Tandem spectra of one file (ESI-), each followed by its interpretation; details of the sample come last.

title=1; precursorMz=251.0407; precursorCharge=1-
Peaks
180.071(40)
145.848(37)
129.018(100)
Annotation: Best ion formula, uncertain: C8H11O9-. A better scan would help confirm this. Some main peaks are unassigned, so the spectrum may be mixed. Retention time: 4.1 min. Energy setting: 21.5.

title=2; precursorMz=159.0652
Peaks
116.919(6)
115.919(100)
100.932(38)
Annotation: Reads as inorganic or metal-containing ion. The spectrum may be mixed. Retention time: 4.1 min. Energy setting: 21.5.

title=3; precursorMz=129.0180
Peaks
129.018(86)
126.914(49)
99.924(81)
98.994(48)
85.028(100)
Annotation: Reads as inorganic or metal-containing ion. A better scan would help confirm this. The spectrum may be mixed. Retention time: 4.1 min. Energy setting: 21.5.

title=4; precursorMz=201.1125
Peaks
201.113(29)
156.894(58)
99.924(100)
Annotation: Reads as inorganic or metal-containing ion. A better scan would help confirm this. The spectrum may be mixed. Retention time: 4.1 min. Energy setting: 21.5.

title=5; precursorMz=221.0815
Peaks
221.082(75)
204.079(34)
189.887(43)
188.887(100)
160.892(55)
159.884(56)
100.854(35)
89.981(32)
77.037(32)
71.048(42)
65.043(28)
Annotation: Composition C12H13O4-; not identified further. A better scan would help confirm this. Some main peaks are unassigned, so the spectrum may be mixed. Retention time: 4.1 min. Energy setting: 21.5.

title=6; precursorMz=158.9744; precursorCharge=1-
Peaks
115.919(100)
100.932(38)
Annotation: Reads as inorganic or metal-containing ion. Retention time: 4.1 min. Energy setting: 21.5.

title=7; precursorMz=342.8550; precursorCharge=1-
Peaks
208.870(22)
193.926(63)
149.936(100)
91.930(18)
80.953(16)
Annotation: Reads as inorganic or metal-containing ion. A better scan would help confirm this. Retention time: 4.1 min. Energy setting: 21.5.

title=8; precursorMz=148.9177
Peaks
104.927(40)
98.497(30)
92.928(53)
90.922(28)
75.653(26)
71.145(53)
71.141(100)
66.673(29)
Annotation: Reads as inorganic or metal-containing ion. A better scan would help confirm this. Retention time: 4.1 min. Energy setting: 21.5.

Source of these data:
Organism or sample type: Solanum lycopersicum
MS platform: Thermo Q Exactive Plus Orbitrap
Study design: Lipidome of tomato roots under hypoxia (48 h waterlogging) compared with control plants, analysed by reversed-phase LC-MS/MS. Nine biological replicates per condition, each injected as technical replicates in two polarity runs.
This injection: extract: isopropanol/chloroform/methanol lipid extraction; method: C30 reversed phase, negative mode; treatment: hypoxia (48 h waterlogging); strain: Moneymaker; material: roots
Study: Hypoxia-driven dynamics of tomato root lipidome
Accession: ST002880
